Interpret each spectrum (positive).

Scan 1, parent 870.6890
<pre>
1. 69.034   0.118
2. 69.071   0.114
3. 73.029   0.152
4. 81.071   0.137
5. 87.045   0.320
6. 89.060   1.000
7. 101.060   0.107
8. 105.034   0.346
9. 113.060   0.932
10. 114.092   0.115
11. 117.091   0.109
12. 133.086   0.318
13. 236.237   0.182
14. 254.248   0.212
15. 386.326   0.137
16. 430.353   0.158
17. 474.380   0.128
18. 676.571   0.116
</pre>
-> Small ions: 89.060 C4H9O2+, 87.045 C4H7O2+, 81.071 C6H9+, 73.029 C3H5O2+, 69.071 C5H9+. Commonly read as 89.060 (polyethylene glycol unit), though other structures fit. Retention time: 1897 s.

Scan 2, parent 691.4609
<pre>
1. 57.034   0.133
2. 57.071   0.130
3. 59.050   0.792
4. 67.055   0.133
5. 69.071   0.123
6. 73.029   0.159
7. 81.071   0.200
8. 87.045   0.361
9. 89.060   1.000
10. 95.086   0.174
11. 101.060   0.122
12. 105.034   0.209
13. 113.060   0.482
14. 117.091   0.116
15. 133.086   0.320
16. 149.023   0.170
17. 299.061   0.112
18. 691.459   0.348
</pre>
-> Small ions: 89.060 C4H9O2+, 87.045 C4H7O2+, 81.071 C6H9+, 73.029 C3H5O2+, 69.071 C5H9+, 67.055 C5H7+, 59.050 C3H7O+, 57.071 C4H9+, 57.034 C3H5O+. Commonly read as 89.060 (polyethylene glycol unit), though other structures fit. Candidate ion formulas, none certain: C36H67O12+ (100% of fragment height). Retention time: 1897 s.

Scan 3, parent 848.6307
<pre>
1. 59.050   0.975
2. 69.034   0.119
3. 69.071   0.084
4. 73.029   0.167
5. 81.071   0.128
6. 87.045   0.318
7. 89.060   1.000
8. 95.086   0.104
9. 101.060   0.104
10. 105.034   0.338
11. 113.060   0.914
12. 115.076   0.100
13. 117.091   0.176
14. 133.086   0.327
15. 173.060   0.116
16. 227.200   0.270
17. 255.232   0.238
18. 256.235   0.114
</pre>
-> Small ions: 89.060 C4H9O2+, 87.045 C4H7O2+, 81.071 C6H9+, 73.029 C3H5O2+, 69.071 C5H9+, 59.050 C3H7O+. Commonly read as 89.060 (polyethylene glycol unit), though other structures fit. Retention time: 1898 s.

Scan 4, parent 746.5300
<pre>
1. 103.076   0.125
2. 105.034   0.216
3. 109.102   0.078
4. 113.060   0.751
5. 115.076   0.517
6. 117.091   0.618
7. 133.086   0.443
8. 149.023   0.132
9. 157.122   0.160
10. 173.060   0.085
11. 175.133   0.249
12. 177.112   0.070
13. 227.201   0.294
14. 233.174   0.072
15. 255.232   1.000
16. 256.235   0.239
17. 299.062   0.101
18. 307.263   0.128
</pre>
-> Candidate ion formulas, none certain: C40H77NO9P+ (94% of fragment height). Retention time: 1898 s.

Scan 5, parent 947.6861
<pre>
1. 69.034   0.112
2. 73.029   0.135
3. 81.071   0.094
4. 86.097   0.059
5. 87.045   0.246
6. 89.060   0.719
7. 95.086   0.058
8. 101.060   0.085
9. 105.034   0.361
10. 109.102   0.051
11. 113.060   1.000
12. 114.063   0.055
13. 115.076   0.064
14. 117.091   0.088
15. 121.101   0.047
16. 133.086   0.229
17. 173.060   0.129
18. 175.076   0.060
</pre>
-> Small ions: 89.060 C4H9O2+, 87.045 C4H7O2+, 86.097 C5H12N+, 81.071 C6H9+, 73.029 C3H5O2+. Commonly read as 89.060 (polyethylene glycol unit), though other structures fit. Retention time: 1898 s.

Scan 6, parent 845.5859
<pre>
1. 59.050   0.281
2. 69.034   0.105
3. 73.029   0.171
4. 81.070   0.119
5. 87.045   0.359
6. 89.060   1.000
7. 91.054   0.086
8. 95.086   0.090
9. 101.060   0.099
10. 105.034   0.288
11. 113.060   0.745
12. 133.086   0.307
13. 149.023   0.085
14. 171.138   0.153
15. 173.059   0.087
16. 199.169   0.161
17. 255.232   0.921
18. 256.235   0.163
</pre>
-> Tentative composition C42H85O16+. Another ion of the same compound would help confirm this. Confidence 0.77. Retention time: 1899 s.
Annotated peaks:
- 59.050: C3H7O+
- 69.034: C4H5O+
- 73.029: C3H5O2+
- 81.070: C6H9+
- 87.045: C4H7O2+
- 89.060: C4H9O2+
- 91.054: C7H7+
- 95.086: C7H11+
- 101.060: C5H9O2+
- 105.034: C7H5O+
- 113.060: C6H9O2+
- 171.138: C10H19O2+
- 199.169: C12H23O2+
- 255.232: C16H31O2+

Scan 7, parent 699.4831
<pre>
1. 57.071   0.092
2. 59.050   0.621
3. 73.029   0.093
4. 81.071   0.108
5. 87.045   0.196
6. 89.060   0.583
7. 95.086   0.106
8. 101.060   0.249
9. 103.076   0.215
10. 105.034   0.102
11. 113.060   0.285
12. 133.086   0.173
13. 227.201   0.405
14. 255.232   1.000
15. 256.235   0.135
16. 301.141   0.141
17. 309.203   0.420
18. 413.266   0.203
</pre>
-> Small ions: 89.060 C4H9O2+, 87.045 C4H7O2+, 81.071 C6H9+, 73.029 C3H5O2+, 59.050 C3H7O+, 57.071 C4H9+. Commonly read as 89.060 (polyethylene glycol unit), though other structures fit. Retention time: 1903 s.

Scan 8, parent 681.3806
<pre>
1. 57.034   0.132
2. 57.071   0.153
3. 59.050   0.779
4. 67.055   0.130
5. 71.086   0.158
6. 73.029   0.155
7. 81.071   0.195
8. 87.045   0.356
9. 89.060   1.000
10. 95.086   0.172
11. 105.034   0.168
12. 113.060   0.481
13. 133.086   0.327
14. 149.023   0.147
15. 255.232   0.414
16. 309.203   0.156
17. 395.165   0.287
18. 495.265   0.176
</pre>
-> Small ions: 89.060 C4H9O2+, 87.045 C4H7O2+, 81.071 C6H9+, 73.029 C3H5O2+, 71.086 C5H11+, 67.055 C5H7+, 59.050 C3H7O+, 57.071 C4H9+, 57.034 C3H5O+. Commonly read as 89.060 (polyethylene glycol unit), though other structures fit. Retention time: 1903 s.

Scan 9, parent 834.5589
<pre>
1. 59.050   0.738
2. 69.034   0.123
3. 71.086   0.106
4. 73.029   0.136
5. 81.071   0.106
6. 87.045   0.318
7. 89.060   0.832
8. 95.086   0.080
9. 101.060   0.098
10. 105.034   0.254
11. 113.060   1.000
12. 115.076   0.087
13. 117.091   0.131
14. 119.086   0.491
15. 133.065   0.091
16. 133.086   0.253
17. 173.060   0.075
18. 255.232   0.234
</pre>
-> Small ions: 89.060 C4H9O2+, 87.045 C4H7O2+, 81.071 C6H9+, 73.029 C3H5O2+, 71.086 C5H11+, 59.050 C3H7O+. Commonly read as 89.060 (polyethylene glycol unit), though other structures fit. Retention time: 1903 s.

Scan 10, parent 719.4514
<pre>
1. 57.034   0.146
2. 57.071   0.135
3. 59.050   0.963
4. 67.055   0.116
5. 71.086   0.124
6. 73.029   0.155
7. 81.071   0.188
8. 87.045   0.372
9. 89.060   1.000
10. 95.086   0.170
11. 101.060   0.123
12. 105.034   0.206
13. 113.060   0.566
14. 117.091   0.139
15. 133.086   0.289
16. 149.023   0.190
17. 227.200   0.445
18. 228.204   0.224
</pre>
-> Small ions: 89.060 C4H9O2+, 87.045 C4H7O2+, 81.071 C6H9+, 73.029 C3H5O2+, 71.086 C5H11+, 67.055 C5H7+, 59.050 C3H7O+, 57.071 C4H9+, 57.034 C3H5O+. Commonly read as 89.060 (polyethylene glycol unit), though other structures fit. Retention time: 1906 s.

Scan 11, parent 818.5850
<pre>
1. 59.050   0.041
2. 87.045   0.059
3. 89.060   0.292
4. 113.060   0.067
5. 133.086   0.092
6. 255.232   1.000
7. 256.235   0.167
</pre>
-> [M+NH4]+ of C40H80O15; probably CCCCCCCCCCCCCC(=O)OCCOCCOCCOCCOCCOCCOCCOCCOCCOCCOCCOCCOCCO or a near isomer. Class: Fatty Acyls. Confidence 0.76. Retention time: 1907 s.
Annotated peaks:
- 59.050: C3H7O+
- 87.045: C4H7O2+
- 89.060: C4H9O2+
- 113.060: C6H9O2+
- 255.232: C16H31O2+
Chance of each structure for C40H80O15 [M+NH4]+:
- CCCCCCCCCCCCCC(=O)OCCOCCOCCOCCOCCOCCOCCOCCOCCOCCOCCOCCOCCO 0.76
- something else 0.24

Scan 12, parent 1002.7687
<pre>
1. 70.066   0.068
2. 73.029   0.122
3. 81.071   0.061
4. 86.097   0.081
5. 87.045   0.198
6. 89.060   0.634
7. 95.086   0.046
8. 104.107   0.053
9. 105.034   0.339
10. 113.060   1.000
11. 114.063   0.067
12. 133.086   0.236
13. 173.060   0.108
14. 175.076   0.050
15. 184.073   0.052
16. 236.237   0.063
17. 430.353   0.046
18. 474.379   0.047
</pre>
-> Small ions: 104.107 C5H14NO+, 89.060 C4H9O2+, 87.045 C4H7O2+, 86.097 C5H12N+, 81.071 C6H9+, 73.029 C3H5O2+, 70.066 C4H8N+. Commonly read as 89.060 (polyethylene glycol unit), though other structures fit. Retention time: 1908 s.

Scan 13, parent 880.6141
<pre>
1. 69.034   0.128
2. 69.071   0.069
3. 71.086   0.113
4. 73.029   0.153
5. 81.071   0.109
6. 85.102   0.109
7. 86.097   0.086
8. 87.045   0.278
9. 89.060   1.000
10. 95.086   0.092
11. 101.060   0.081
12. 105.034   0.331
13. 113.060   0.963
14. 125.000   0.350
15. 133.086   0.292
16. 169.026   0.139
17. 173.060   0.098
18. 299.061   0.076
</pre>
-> Small ions: 89.060 C4H9O2+, 87.045 C4H7O2+, 86.097 C5H12N+, 85.102 C6H13+, 81.071 C6H9+, 73.029 C3H5O2+, 71.086 C5H11+, 69.071 C5H9+. Commonly read as 89.060 (polyethylene glycol unit), though other structures fit. Retention time: 1909 s.

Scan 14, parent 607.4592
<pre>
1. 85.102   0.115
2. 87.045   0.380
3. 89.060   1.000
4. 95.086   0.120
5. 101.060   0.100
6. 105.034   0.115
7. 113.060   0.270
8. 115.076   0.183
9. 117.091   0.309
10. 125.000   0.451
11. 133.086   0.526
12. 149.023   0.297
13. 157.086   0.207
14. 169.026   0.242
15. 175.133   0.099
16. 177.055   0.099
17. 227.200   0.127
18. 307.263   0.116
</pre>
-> Small ions: 89.060 C4H9O2+, 87.045 C4H7O2+, 85.102 C6H13+. Commonly read as 89.060 (polyethylene glycol unit), though other structures fit. Retention time: 1909 s.

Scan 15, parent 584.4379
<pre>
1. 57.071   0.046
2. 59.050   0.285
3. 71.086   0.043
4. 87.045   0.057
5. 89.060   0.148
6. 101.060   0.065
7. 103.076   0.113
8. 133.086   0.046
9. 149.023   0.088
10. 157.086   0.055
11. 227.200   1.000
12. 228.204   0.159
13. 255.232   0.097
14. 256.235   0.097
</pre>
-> Tentatively CCCCCCCCCCCC(=O)OCCOCCOCCOCCOCCOCCOCCOCCOC or a related isomer (C29H58O10, [M+NH4]+). Class: Fatty Acyls. Confidence 0.70. Retention time: 1910 s.
Annotated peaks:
- 57.071: C4H9+
- 59.050: C3H7O+
- 71.086: C5H11+
- 87.045: C4H7O2+
- 89.060: C4H9O2+
- 101.060: C5H9O2+
- 103.076: C5H11O2+
- 157.086: C8H13O3+
- 227.200: C14H27O2+
- 255.232: C16H31O2+
Chance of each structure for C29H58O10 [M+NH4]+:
- CCCCCCCCCCCC(=O)OCCOCCOCCOCCOCCOCCOCCOCCOC 0.70
- something else 0.30

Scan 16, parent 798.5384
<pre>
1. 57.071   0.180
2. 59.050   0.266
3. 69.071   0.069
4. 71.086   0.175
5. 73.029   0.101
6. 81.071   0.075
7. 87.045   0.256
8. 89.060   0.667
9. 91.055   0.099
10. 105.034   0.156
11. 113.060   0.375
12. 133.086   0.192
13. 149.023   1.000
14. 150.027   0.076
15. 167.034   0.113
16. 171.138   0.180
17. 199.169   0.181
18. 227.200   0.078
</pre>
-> Small ions: 89.060 C4H9O2+, 87.045 C4H7O2+, 81.071 C6H9+, 73.029 C3H5O2+, 71.086 C5H11+, 69.071 C5H9+, 59.050 C3H7O+, 57.071 C4H9+. Commonly read as 89.060 (polyethylene glycol unit), though other structures fit. Retention time: 1913 s.

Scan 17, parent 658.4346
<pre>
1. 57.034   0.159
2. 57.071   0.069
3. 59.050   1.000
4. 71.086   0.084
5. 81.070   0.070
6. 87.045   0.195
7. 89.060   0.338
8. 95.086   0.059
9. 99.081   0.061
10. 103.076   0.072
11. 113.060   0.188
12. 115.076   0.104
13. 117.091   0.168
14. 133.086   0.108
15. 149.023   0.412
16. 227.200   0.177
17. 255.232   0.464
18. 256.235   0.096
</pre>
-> Small ions: 89.060 C4H9O2+, 87.045 C4H7O2+, 81.070 C6H9+, 71.086 C5H11+, 59.050 C3H7O+, 57.071 C4H9+, 57.034 C3H5O+. Commonly read as 89.060 (polyethylene glycol unit), though other structures fit. Candidate ion formulas, none certain: C38H60NO8+ (93% of fragment height). Retention time: 1915 s.

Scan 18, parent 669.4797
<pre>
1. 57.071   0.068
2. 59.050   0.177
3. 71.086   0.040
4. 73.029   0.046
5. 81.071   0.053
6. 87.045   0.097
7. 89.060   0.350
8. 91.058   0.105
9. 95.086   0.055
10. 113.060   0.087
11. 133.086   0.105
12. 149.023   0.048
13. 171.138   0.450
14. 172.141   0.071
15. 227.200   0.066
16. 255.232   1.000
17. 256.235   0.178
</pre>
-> Small ions: 89.060 C4H9O2+, 87.045 C4H7O2+, 81.071 C6H9+, 59.050 C3H7O+, 57.071 C4H9+. Commonly read as 89.060 (polyethylene glycol unit), though other structures fit. Retention time: 1915 s.

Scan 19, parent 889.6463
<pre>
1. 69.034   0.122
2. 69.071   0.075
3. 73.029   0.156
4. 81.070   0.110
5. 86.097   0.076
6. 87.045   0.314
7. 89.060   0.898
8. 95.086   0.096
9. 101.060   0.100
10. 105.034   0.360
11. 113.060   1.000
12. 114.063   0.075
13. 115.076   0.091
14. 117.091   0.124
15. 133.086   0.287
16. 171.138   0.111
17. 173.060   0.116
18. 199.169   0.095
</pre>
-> Small ions: 89.060 C4H9O2+, 87.045 C4H7O2+, 86.097 C5H12N+, 81.070 C6H9+, 73.029 C3H5O2+, 69.071 C5H9+. Commonly read as 89.060 (polyethylene glycol unit), though other structures fit. Retention time: 1916 s.

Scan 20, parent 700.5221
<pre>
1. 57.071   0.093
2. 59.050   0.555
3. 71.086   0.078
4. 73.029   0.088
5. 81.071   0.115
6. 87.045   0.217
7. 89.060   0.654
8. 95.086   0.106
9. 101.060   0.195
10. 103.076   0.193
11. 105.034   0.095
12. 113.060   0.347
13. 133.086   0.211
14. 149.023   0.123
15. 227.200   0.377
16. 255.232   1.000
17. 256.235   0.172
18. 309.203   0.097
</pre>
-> Tentative composition C35H74NO12+. Confidence 0.68. Retention time: 1916 s.
Annotated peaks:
- 57.071: C4H9+
- 59.050: C3H7O+
- 71.086: C5H11+
- 73.029: C3H5O2+
- 81.071: C6H9+
- 87.045: C4H7O2+
- 89.060: C4H9O2+
- 95.086: C7H11+
- 101.060: C5H9O2+
- 103.076: C5H11O2+
- 105.034: C7H5O+
- 113.060: C6H9O2+
- 227.200: C14H27O2+
- 255.232: C16H31O2+
Chance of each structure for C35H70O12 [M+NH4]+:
- CCCCCCCCCCCCCC(=O)OCCOCCOCCOCCOCCOCCOCCOCCOCCOCCOC 0.33
- something else 0.67

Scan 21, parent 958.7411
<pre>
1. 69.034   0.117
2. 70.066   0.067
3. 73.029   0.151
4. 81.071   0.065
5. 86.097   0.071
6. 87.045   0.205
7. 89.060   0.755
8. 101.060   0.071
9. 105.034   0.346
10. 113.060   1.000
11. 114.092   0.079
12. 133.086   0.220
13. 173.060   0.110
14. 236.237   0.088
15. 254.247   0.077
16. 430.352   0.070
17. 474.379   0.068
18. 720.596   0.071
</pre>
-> Small ions: 89.060 C4H9O2+, 87.045 C4H7O2+, 86.097 C5H12N+, 81.071 C6H9+, 73.029 C3H5O2+, 70.066 C4H8N+. Commonly read as 89.060 (polyethylene glycol unit), though other structures fit. Retention time: 1917 s.

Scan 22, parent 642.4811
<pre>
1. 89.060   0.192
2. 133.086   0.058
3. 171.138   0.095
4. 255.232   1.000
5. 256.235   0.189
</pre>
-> Tentatively CCCCCCCCCCCCCC(=O)OCCOCCOCCOCCOCCOCCOCCOCCOCCO or a related isomer (C32H64O11, [M+NH4]+). Class: Fatty Acyls. Confidence 0.69. Retention time: 1918 s.
Annotated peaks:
- 89.060: C4H9O2+
- 171.138: C10H19O2+
- 255.232: C16H31O2+
Chance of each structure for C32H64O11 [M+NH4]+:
- CCCCCCCCCCCCCC(=O)OCCOCCOCCOCCOCCOCCOCCOCCOCCO 0.69
- something else 0.31

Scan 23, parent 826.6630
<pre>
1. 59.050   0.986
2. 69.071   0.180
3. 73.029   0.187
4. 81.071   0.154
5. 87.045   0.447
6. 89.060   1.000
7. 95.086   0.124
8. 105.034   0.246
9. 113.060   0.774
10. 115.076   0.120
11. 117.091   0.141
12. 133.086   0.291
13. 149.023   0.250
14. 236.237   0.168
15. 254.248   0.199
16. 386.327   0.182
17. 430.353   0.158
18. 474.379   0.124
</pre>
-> Small ions: 89.060 C4H9O2+, 87.045 C4H7O2+, 81.071 C6H9+, 73.029 C3H5O2+, 69.071 C5H9+, 59.050 C3H7O+. Commonly read as 89.060 (polyethylene glycol unit), though other structures fit. Retention time: 1919 s.

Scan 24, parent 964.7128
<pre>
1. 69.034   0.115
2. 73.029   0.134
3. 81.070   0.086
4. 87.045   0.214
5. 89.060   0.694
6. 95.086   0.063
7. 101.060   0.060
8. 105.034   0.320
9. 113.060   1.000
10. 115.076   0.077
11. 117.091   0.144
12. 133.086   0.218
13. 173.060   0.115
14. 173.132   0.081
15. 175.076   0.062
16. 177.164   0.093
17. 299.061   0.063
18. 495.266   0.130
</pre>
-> Small ions: 89.060 C4H9O2+, 87.045 C4H7O2+, 81.070 C6H9+, 73.029 C3H5O2+. Commonly read as 89.060 (polyethylene glycol unit), though other structures fit. Retention time: 1919 s.

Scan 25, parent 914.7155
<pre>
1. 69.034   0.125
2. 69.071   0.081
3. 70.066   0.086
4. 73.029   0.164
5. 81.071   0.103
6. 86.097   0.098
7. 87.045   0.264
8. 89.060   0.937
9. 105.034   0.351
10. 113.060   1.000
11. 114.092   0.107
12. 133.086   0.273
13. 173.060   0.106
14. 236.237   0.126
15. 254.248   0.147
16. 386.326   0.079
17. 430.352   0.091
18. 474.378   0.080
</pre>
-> Small ions: 89.060 C4H9O2+, 87.045 C4H7O2+, 86.097 C5H12N+, 81.071 C6H9+, 73.029 C3H5O2+, 70.066 C4H8N+, 69.071 C5H9+. Commonly read as 89.060 (polyethylene glycol unit), though other structures fit. Retention time: 1922 s.

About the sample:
Source: Theonella swinhoei
Instrument: Q Exactive
Study design: Extracts of whole Theonella swinhoei (yellow chemotype) sponge were compared with two Entotheonella-enriched cell fractions obtained by differential centrifugation. The aim is to link the sponge's polyketides and modified peptides to the Entotheonella symbiont.
Strain: yellow chemotype
Data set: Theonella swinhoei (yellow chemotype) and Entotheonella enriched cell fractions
